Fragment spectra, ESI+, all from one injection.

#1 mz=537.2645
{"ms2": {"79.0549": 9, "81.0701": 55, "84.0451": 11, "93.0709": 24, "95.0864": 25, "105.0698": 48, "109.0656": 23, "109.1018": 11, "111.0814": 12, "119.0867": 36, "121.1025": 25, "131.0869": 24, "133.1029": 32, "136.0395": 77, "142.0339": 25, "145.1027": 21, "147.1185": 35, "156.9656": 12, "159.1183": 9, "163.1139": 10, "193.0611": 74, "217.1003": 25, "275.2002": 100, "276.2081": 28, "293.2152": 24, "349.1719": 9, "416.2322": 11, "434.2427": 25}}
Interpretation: Small ions: 109.1018 C8H13+, 109.0656 C7H9O+, 105.0698 C8H9+, 84.0451 C4H6NO+, 81.0701 C6H9+, 79.0549 C6H7+. No formula scored well. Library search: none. It comes off at 4.6 min.

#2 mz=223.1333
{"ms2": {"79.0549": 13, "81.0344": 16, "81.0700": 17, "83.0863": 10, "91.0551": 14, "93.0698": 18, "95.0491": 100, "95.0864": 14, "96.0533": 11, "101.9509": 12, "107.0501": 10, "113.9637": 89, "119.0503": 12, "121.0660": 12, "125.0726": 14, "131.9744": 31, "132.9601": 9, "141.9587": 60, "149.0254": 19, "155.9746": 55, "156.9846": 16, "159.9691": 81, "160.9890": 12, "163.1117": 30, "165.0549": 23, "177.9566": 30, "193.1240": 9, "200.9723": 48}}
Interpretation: Composition C13H19O3+; not identified further. May be an in-source fragment. Much of the strong signal is not assigned to this ion. It comes off at 4.6 min.

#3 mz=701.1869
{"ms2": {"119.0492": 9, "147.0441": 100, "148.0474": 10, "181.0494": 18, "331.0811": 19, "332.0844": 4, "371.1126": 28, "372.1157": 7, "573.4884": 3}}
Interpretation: Candidate ion formulas, none certain: C29H37N2O16S+ 0.09. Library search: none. It comes off at 4.6 min.

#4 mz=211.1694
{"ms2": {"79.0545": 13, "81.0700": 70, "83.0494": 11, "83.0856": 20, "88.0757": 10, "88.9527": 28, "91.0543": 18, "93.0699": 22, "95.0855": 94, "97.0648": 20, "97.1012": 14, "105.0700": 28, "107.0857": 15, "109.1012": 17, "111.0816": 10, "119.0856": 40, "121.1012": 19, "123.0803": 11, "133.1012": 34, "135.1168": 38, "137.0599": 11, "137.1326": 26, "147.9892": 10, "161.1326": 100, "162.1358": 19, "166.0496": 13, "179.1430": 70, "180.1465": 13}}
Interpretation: Tentatively the lipid FA 12:2 methyl ester (C13H22O2, [M+H]+). It comes off at 4.6 min.
Peaks: 79.0545: C6H7+ | 81.0700: C6H9+ | 83.0494: C5H7O+ | 83.0856: C6H11+ | 91.0543: C7H7+ | 93.0699: C7H9+ | 95.0855: C7H11+ | 97.0648: C6H9O+ | 97.1012: C7H13+ | 105.0700: C8H9+ | 107.0857: C8H11+ | 109.1012: C8H13+ | 121.1012: C9H13+ (loss of C4H10O2) | 123.0803: C8H11O+ (loss of C5H12O) | 133.1012: C10H13+ (loss of C3H10O2) | 135.1168: C10H15+ (loss of C3H8O2) | 137.1326: C10H17+ (loss of C3H6O2) | 161.1326: C12H17+ (loss of CH6O2) | 179.1430: C12H19O+ (loss of CH4O)

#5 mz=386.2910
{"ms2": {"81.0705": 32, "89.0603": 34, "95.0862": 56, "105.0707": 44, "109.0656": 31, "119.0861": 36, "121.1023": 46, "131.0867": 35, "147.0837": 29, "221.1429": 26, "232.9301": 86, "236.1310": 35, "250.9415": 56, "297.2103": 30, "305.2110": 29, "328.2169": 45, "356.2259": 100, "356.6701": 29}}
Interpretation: Tentative composition C21H40NO5+. It comes off at 4.6 min.

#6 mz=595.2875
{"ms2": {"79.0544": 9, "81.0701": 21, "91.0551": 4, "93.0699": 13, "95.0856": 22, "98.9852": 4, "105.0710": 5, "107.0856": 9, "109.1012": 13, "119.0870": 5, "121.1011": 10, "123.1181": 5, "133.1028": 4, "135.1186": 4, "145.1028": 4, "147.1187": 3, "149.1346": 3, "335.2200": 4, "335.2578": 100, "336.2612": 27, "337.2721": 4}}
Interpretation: Likely the lipid LPI 18:3 (C27H47O12P, [M+H]+). It comes off at 4.7 min.
Peaks: 79.0544: C6H7+ | 81.0701: C6H9+ | 91.0551: C7H7+ | 93.0699: C7H9+ | 95.0856: C7H11+ | 107.0856: C8H11+ | 109.1012: C8H13+ | 121.1011: C9H13+ | 335.2578: C21H35O3+

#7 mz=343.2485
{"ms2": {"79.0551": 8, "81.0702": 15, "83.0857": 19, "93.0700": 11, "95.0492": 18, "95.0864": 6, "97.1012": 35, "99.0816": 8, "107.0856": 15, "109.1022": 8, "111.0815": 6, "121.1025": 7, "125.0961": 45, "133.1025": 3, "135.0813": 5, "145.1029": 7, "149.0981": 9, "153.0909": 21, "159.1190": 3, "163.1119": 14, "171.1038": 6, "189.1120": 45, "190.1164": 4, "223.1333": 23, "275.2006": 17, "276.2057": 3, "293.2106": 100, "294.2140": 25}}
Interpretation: Tentatively the lipid FA 18:2;O3 methyl ester (C19H34O5, [M+H]+). It comes off at 4.7 min.
Peaks: 79.0551: C6H7+ | 81.0702: C6H9+ | 83.0857: C6H11+ | 93.0700: C7H9+ | 95.0492: C6H7O+ | 95.0864: C7H11+ | 97.1012: C7H13+ | 107.0856: C8H11+ | 109.1022: C8H13+ | 125.0961: C8H13O+ | 135.0813: C9H11O+ | 153.0909: C9H13O2+ | 163.1119: C11H15O+ | 189.1120: C9H17O4+ | 275.2006: C18H27O2+ (loss of CH8O3) | 293.2106: C18H29O3+ (loss of CH6O2)

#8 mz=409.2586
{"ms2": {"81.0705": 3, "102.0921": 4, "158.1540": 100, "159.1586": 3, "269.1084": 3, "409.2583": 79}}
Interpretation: Tentative composition C23H37O6+. A better scan would help confirm this. Much of the strong signal is not assigned to this ion. It comes off at 4.7 min.

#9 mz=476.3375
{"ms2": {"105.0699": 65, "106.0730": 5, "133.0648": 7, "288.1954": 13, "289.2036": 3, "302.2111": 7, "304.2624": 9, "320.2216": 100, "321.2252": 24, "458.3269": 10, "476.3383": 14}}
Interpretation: Tentative composition C28H46NO5+. A better scan would help confirm this. It comes off at 4.7 min.
Peaks: 105.0699: C8H9+ | 133.0648: C9H9O+ | 288.1954: C18H26NO2+ | 302.2111: C19H28NO2+ | 304.2624: C20H34NO+ | 320.2216: C19H30NO3+ | 458.3269: C28H44NO4+ (loss of H2O) | 476.3383: C28H46NO5+ (precursor)

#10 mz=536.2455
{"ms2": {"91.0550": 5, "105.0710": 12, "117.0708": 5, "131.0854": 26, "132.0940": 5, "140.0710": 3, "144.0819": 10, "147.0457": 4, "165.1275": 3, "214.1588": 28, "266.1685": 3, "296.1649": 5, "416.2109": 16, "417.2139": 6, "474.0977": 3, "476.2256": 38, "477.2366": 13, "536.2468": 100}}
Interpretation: Mass differences fit C2H4O2 to 476.2256. Small ions: 165.1275 C11H17O+, 140.0710 C7H10NO2+, 131.0854 C10H11+, 91.0550 C7H7+. No formula scored well. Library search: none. It comes off at 4.7 min.

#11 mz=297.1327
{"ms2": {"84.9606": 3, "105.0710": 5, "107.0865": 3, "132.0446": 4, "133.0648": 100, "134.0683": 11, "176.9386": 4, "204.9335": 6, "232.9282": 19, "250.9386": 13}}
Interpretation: Ion C15H21O6+, likely [M+H]+ of C15H20O6; structure open. It comes off at 4.7 min.
Peaks: 133.0648: C9H9O+

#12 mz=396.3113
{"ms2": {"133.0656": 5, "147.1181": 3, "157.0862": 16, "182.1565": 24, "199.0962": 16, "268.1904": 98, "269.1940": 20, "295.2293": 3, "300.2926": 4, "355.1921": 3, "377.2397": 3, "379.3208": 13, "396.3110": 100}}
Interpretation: Candidate ion formulas, none certain: C23H42NO4+ 0.76. Under C23H42NO4+: fragment formulas: 268.1904 C15H26NO3+, 199.0962 C10H15O4+, 157.0862 C8H13O3+, 133.0656 C9H9O+. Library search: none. It comes off at 4.7 min.

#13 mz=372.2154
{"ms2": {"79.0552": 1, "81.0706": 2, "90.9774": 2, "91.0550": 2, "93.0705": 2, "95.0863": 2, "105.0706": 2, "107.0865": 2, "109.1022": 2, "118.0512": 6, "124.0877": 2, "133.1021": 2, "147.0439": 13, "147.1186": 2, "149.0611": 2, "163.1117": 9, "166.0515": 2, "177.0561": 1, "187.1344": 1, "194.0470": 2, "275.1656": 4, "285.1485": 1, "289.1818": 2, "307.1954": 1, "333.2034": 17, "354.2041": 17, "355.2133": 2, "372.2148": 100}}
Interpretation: Tentative composition C20H31NNaO4+. It comes off at 4.8 min.
Structure candidates for C20H31NO4 [M+Na]+, most likely first: CC12CC(=NO)C3C(CCC4CC(O)CCC43C)C1CCC2C(=O)O: 13% | 20-nitroicosa-5,8,11,14-tetraenoic acid, O=C(O)CCCC=CCC=CCC=CCC=CCCCCC[N+](=O)[O-]: 4% | other: 83%
Peaks: 79.0552: C6H7+ | 81.0706: C6H9+ | 91.0550: C7H7+ | 93.0705: C7H9+ | 95.0863: C7H11+ | 105.0706: C8H9+ | 107.0865: C8H11+ | 133.1021: C10H13+ | 147.0439: C9H7O2+ | 163.1117: C11H15O+ | 275.1656: C17H23O3+ (loss of C3H8NNaO) | 285.1485: C18H21O3+ (loss of C2H10NNaO) | 333.2034: C18H30NaO4+ (loss of C2HN) | 354.2041: C20H29NNaO3+ (loss of H2O) | 355.2133: C20H30NNaO3+• | 372.2148: C20H31NNaO4+ (precursor)

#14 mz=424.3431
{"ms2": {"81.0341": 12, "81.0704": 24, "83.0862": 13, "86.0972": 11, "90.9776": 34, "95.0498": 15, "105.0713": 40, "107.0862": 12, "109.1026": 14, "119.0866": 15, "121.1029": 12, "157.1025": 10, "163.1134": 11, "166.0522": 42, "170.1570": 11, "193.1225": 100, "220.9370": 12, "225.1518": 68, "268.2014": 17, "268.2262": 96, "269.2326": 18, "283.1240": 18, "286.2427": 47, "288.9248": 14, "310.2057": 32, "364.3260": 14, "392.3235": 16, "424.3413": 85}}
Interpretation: Composition C25H46NO4+; not identified further. A better scan would help confirm this. It comes off at 4.8 min.

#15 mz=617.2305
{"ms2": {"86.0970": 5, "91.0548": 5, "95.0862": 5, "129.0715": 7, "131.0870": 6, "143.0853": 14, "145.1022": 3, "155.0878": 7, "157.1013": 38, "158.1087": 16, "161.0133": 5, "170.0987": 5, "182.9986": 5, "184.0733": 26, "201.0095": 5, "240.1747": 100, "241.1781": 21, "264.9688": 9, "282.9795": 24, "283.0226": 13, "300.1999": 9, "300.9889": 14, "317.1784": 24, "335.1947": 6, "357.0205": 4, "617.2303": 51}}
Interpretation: Small ions: 157.1013 C12H13+, 143.0853 C11H11+. No formula scored well. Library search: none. It comes off at 4.8 min.

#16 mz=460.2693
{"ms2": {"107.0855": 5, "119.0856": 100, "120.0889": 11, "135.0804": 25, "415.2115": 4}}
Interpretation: Ion C26H38NO6+, likely [M+NH4]+ of C26H34O6; structure open. A better scan would help confirm this. It comes off at 4.8 min.
Peaks: 107.0855: C8H11+ | 119.0856: C9H11+ | 135.0804: C9H11O+

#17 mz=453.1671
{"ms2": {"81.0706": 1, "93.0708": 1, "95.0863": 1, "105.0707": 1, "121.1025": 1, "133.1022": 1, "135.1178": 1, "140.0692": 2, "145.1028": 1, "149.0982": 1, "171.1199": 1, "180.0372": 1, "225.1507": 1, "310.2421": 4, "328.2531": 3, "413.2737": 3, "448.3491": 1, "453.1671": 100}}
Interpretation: Tentative composition C24H30KO6+. A better scan would help confirm this. It comes off at 4.8 min.

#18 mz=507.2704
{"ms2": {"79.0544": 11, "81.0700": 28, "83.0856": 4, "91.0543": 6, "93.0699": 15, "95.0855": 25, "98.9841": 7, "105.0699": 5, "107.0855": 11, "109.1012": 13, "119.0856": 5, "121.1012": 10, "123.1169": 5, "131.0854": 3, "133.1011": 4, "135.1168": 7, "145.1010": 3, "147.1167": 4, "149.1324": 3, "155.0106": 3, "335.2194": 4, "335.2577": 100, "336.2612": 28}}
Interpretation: Likely the lipid LPG 18:3 (C24H43O9P, [M+H]+). It comes off at 4.9 min.
Peaks: 79.0544: C6H7+ | 81.0700: C6H9+ | 91.0543: C7H7+ | 93.0699: C7H9+ | 95.0855: C7H11+ | 98.9841: H4O4P+ | 105.0699: C8H9+ | 107.0855: C8H11+ | 109.1012: C8H13+ | 119.0856: C9H11+ | 121.1012: C9H13+ | 123.1169: C9H15+ | 133.1011: C10H13+ | 135.1168: C10H15+ | 147.1167: C11H15+ | 335.2577: C21H35O3+

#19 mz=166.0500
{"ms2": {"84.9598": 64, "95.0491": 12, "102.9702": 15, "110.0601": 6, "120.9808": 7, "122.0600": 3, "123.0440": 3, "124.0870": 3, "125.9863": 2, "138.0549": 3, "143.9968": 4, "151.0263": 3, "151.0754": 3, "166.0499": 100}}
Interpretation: Reads as calcium adduct ion (CaC2H12N3O3+). It comes off at 4.9 min.

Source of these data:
Sample origin: Zea mays with Bacillus subtilis
Mass spectrometer: Q-Exactive
Preparation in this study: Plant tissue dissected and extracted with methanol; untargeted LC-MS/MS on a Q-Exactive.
Extract: methanol
Treatment: Bacillus subtilis inoculation
Material: corn plant tissue
Dataset: Corn-Bacillus Interaction V
Tags: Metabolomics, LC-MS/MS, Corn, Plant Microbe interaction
